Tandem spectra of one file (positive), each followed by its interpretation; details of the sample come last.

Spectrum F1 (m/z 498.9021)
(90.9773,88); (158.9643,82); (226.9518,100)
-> Probably not a sample metabolite as such: salt cluster ion, C7H3O10F6Na6+. Confidence 0.96. tR 33 s.

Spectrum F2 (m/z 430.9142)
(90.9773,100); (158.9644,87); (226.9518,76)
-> Probably not a sample metabolite as such: salt cluster ion, C6H6O12Na7+. Confidence 0.84. tR 36 s.

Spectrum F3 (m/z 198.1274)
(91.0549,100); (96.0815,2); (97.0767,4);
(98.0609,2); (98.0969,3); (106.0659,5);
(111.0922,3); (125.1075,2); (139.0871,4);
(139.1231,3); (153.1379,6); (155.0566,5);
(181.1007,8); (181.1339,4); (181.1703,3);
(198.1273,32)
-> Ion formula C14H16N+; adduct and structure open. Likely class: Benzene and substituted derivatives. A better scan would help confirm this. Confidence 0.97. tR 41 s.
Peaks:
  91.0549: C7H7+
  106.0659: C7H8N+ (loss of C7H8)
  198.1273: C14H16N+ precursor

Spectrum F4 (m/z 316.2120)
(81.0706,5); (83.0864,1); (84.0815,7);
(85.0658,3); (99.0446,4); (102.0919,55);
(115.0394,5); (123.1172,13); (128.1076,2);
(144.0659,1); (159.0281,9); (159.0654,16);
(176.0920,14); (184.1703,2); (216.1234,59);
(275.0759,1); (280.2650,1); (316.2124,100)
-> [M+H]+ of C16H29NO5; best candidate, uncertain: COC(=O)CCC(=O)OCCN1C(C)(C)CC(O)CC1(C)C. Confidence 0.61. tR 42 s.
Peaks:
  81.0706: C6H9+
  84.0815: C5H10N+
  85.0658: C5H9O+
  99.0446: C5H7O2+
  102.0919: C5H12NO+
  115.0394: C5H7O3+
  123.1172: C9H15+
  159.0654: C7H11O4+
  176.0920: C7H14NO4+
  216.1234: C10H18NO4+
  316.2124: C16H30NO5+ precursor
Possible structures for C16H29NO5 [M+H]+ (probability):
  COC(=O)CCC(=O)OCCN1C(C)(C)CC(O)CC1(C)C: 0.61
  C=C(CC(=O)OC)OOCCN1C(C)(C)CC(O)CC1(C)C: 0.07
  COC(=O)CCC(=O)OCCN1C(C)(C)CCC(O)C1(C)C: 0.05
  something else: 0.27

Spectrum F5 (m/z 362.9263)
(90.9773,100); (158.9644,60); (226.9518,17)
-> Probably not a sample metabolite as such: salt cluster ion, C5H5O10Na6+. Confidence 0.94. tR 42 s.

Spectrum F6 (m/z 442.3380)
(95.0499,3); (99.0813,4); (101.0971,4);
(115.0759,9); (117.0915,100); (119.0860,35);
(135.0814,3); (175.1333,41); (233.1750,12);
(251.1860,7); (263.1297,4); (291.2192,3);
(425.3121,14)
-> Likely PPG (7), CC(O)COC(C)COC(C)COC(C)COC(C)COC(C)COC(C)CO or a close isomer (C21H44O8, [M+NH4]+). Confidence 0.85. tR 46 s.
Peaks:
  99.0813: C6H11O+
  101.0971: C6H13O+
  115.0759: C6H11O2+
  117.0915: C6H13O2+
  119.0860: C9H11+
  175.1333: C9H19O3+
  233.1750: C12H25O4+
  251.1860: C12H27O5+
  425.3121: C21H45O8+ (loss of NH3)
Possible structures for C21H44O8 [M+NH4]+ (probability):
  PPG (7), CC(O)COC(C)COC(C)COC(C)COC(C)COC(C)COC(C)CO: 0.37
  CC(O)COCC(C)OCC(C)OCC(C)OCC(C)OCC(C)OCC(C)O: 0.04
  something else: 0.59

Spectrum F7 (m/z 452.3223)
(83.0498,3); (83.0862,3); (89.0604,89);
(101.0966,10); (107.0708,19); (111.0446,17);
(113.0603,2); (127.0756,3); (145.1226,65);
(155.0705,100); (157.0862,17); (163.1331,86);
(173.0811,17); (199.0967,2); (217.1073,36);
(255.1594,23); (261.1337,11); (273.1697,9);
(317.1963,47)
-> [M+NH4]+ of C22H42O8, probably Bis[2-(2-butoxyethoxy)ethyl] hexandioate, CCCCOCCOCCOC(=O)CCCCC(=O)OCCOCCOCCCC. Confidence 0.71. tR 48 s.
Peaks:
  89.0604: C4H9O2+
  101.0966: C6H13O+ (*CCOCCCC)
  107.0708: C4H11O3+
  111.0446: C6H7O2+
  145.1226: C8H17O2+ (*CCOCCOCCCC)
  155.0705: C8H11O3+
  157.0862: C8H13O3+
  163.1331: C8H19O3+ (*OCCOCCOCCCC)
  173.0811: C8H13O4+
  217.1073: C10H17O5+
Possible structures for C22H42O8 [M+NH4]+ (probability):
  Bis[2-(2-butoxyethoxy)ethyl] hexandioate, CCCCOCCOCCOC(=O)CCCCC(=O)OCCOCCOCCCC: 0.71
  bis[2-(2-butoxyethoxy)ethyl] 2-propylpropanedioate, CCCCOCCOCCOC(=O)C(CCC)C(=O)OCCOCCOCCCC: 0.03
  something else: 0.26

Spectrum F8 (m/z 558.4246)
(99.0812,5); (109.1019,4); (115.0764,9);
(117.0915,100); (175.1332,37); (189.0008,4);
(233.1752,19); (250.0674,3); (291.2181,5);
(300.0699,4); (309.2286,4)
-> Formula: undetermined. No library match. tR 50 s.

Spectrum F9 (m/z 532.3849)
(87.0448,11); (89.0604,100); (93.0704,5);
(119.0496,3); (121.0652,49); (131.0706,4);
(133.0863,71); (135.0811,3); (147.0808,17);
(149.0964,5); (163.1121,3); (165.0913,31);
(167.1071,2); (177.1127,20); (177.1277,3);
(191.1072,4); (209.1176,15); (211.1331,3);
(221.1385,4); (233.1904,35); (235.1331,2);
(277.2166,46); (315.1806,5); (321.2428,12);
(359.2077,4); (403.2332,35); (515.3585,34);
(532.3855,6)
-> [M+NH4]+ of C28H50O8, probably CC(C)(C)CC(C)(C)c1ccc(OCCOCCOCCOCCOCCOCCOCCO)cc1. Likely class: Benzene and substituted derivatives. Confidence 0.74. tR 52 s.
Peaks:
  87.0448: C4H7O2+
  93.0704: C7H9+
  121.0652: C8H9O+
  147.0808: C10H11O+
  149.0964: C10H13O+
  165.0913: C10H13O2+
  191.1072: C12H15O2+
  209.1176: C12H17O3+
  233.1904: C16H25O+ (*CCOc1ccc(C(C)(C)CC(C)(C)C)cc1)
  277.2166: C18H29O2+ (*CCOCCOc1ccc(C(C)(C)CC(C)(C)C)cc1)
  315.1806: C16H27O6+
  359.2077: C18H31O7+
  403.2332: C20H35O8+ (*c1ccc(OCCOCCOCCOCCOCCOCCOCCO)cc1)
  515.3585: C28H51O8+ (loss of NH3)
  532.3855: C28H54NO8+ precursor
Possible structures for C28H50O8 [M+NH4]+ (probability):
  CC(C)(C)CC(C)(C)c1ccc(OCCOCCOCCOCCOCCOCCOCCO)cc1: 0.74
  something else: 0.26

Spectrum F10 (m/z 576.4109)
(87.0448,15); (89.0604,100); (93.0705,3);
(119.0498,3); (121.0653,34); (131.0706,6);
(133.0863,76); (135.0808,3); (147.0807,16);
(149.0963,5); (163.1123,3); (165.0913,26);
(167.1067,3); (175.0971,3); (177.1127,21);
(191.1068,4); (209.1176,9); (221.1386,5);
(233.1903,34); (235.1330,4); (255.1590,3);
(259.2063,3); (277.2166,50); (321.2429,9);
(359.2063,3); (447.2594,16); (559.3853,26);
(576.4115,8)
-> [M+NH4]+ of C30H54O9; best candidate, uncertain: Anapoe-X-114, CC(C)(C)CC(C)(C)c1ccc(OCCOCCOCCOCCOCCOCCOCCOCCO)cc1. Confidence 0.53. tR 52 s.
Peaks:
  87.0448: C4H7O2+
  89.0604: C4H9O2+
  121.0653: C8H9O+
  131.0706: C6H11O3+
  133.0863: C6H13O3+
  147.0807: C10H11O+
  149.0963: C10H13O+
  165.0913: C10H13O2+
  177.1127: C8H17O4+
  191.1068: C12H15O2+
  209.1176: C12H17O3+
  221.1386: C10H21O5+
  233.1903: C16H25O+
  277.2166: C18H29O2+
  447.2594: C22H39O9+
  559.3853: C30H55O9+ (loss of NH3)
  576.4115: C30H58NO9+ precursor
Possible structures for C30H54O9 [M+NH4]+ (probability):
  Anapoe-X-114, CC(C)(C)CC(C)(C)c1ccc(OCCOCCOCCOCCOCCOCCOCCOCCO)cc1: 0.53
  CCCCCCCCc1ccc(OCCOCCOCCOCCOCCOCCOCCOCCO)cc1: 0.11
  something else: 0.36

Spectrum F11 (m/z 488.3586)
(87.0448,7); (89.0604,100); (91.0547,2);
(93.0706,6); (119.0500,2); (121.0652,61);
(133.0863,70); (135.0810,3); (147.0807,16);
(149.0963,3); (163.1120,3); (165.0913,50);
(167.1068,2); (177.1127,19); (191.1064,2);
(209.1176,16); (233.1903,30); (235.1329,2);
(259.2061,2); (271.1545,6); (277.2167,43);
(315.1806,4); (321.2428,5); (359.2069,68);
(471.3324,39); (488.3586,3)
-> [M+NH4]+ of C26H46O7, probably CC(C)(C)CC(C)(C)c1ccc(OCCOCCOCCOCCOCCOCCO)cc1. Confidence 0.78. tR 52 s.
Peaks:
  87.0448: C4H7O2+
  93.0706: C7H9+
  121.0652: C8H9O+
  147.0807: C10H11O+
  165.0913: C10H13O2+
  209.1176: C12H17O3+
  233.1903: C16H25O+ (*CCOc1ccc(C(C)(C)CC(C)(C)C)cc1)
  271.1545: C14H23O5+
  315.1806: C16H27O6+
  359.2069: C18H31O7+ (*c1ccc(OCCOCCOCCOCCOCCOCCO)cc1)
  471.3324: C26H47O7+ (loss of NH3)
  488.3586: C26H50NO7+ precursor
Possible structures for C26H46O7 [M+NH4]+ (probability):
  CC(C)(C)CC(C)(C)c1ccc(OCCOCCOCCOCCOCCOCCO)cc1: 0.78
  something else: 0.22

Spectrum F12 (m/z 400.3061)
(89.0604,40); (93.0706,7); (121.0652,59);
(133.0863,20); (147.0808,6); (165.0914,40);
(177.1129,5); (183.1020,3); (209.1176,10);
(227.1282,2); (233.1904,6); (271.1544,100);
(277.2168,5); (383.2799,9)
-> [M+NH4]+ of C22H38O5, probably Triton X-45(n=4), CC(C)(C)CC(C)(C)c1ccc(OCCOCCOCCOCCO)cc1. Likely class: Benzene and substituted derivatives. Confidence 0.79. tR 52 s.
Peaks:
  93.0706: C7H9+
  121.0652: C8H9O+
  147.0808: C10H11O+
  165.0914: C10H13O2+
  209.1176: C12H17O3+
  271.1544: C14H23O5+ (*c1ccc(OCCOCCOCCOCCO)cc1)
  383.2799: C22H39O5+ (loss of NH3)
Possible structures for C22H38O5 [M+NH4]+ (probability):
  Triton X-45(n=4), CC(C)(C)CC(C)(C)c1ccc(OCCOCCOCCOCCO)cc1: 0.79
  something else: 0.21

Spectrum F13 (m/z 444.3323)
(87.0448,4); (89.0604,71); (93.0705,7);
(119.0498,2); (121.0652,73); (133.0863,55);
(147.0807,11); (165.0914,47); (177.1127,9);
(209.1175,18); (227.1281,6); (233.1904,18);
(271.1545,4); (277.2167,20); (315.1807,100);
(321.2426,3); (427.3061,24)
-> [M+NH4]+ of C24H42O6, probably CC(C)(C)CC(C)(C)c1ccc(OCCOCCOCCOCCOCCO)cc1. Confidence 0.77. tR 53 s.
Peaks:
  93.0705: C7H9+
  121.0652: C8H9O+
  147.0807: C10H11O+
  165.0914: C10H13O2+
  209.1175: C12H17O3+
  227.1281: C12H19O4+
  233.1904: C16H25O+ (*CCOc1ccc(C(C)(C)CC(C)(C)C)cc1)
  271.1545: C14H23O5+
  315.1807: C16H27O6+ (*c1ccc(OCCOCCOCCOCCOCCO)cc1)
  427.3061: C24H43O6+ (loss of NH3)
Possible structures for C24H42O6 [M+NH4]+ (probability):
  CC(C)(C)CC(C)(C)c1ccc(OCCOCCOCCOCCOCCO)cc1: 0.77
  something else: 0.23

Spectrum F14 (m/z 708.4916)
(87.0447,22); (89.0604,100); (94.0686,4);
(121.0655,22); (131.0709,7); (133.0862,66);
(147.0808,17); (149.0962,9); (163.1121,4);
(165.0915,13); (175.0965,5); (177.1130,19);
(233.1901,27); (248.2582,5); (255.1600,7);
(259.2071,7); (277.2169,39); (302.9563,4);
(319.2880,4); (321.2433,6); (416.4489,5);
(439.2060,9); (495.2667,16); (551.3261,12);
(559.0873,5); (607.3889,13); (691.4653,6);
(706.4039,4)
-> [M+NH4]+ of C36H66O12; best candidate, uncertain: Octoxynol-11, CC(C)(C)CC(C)(C)c1ccc(OCCOCCOCCOCCOCCOCCOCCOCCOCCOCCOCCO)cc1. Confidence 0.56. tR 53 s.
Peaks:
  87.0447: C4H7O2+
  89.0604: C4H9O2+
  121.0655: C8H9O+
  131.0709: C6H11O3+
  133.0862: C6H13O3+
  147.0808: C10H11O+
  149.0962: C10H13O+
  163.1121: C11H15O+
  165.0915: C10H13O2+
  175.0965: C8H15O4+
  177.1130: C8H17O4+
  233.1901: C16H25O+
  255.1600: C14H23O4+
  259.2071: C18H27O+
  277.2169: C18H29O2+
  321.2433: C20H33O3+
  691.4653: C36H67O12+ (loss of NH3)
Possible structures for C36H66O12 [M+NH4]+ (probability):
  Octoxynol-11, CC(C)(C)CC(C)(C)c1ccc(OCCOCCOCCOCCOCCOCCOCCOCCOCCOCCOCCO)cc1: 0.56
  CCCCCCCCc1ccc(OCCOCCOCCOCCOCCOCCOCCOCCOCCOCCOCCO)cc1: 0.08
  something else: 0.36

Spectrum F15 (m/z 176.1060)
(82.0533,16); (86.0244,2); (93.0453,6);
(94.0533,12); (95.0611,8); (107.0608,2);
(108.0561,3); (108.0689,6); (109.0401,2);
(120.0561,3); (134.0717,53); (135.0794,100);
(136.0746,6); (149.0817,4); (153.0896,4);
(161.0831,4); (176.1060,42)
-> Formula: undetermined. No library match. tR 55 s.

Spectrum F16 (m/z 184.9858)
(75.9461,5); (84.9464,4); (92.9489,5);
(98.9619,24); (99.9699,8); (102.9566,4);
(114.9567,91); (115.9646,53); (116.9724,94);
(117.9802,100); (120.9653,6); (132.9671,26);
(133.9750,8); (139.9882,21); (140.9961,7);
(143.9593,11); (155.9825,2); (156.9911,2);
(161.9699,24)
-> Likely inorganic or metal-containing ion. Confidence 0.80. tR 62 s.

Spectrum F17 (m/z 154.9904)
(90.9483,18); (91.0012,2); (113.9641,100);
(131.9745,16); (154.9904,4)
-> Probably not a sample metabolite as such: iron adduct ion, FeC4H7N2O+. Confidence 0.86. tR 66 s.

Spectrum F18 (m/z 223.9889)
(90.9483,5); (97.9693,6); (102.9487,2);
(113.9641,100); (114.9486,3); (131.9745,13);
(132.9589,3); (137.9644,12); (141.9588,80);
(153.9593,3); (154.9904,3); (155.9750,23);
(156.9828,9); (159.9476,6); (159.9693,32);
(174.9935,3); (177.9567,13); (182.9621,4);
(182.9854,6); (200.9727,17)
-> Likely inorganic or metal-containing ion. Confidence 0.80. tR 66 s.

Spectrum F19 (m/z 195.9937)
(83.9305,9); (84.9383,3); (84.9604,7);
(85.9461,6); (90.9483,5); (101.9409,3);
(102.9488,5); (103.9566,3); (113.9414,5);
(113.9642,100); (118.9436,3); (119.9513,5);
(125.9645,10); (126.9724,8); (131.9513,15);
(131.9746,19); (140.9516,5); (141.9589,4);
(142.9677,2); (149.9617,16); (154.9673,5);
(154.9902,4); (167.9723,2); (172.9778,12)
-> Likely inorganic or metal-containing ion. Confidence 0.80. tR 66 s.

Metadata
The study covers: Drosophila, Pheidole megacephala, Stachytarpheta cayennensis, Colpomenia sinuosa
Mass spectrometer: Q Exactive
This injection: latitude and longitude as deposited: 21.63 N, 158.04 W; extract: methanol-water (7:3); method: C18 reverse phase, positive mode, Q Exactive
Project: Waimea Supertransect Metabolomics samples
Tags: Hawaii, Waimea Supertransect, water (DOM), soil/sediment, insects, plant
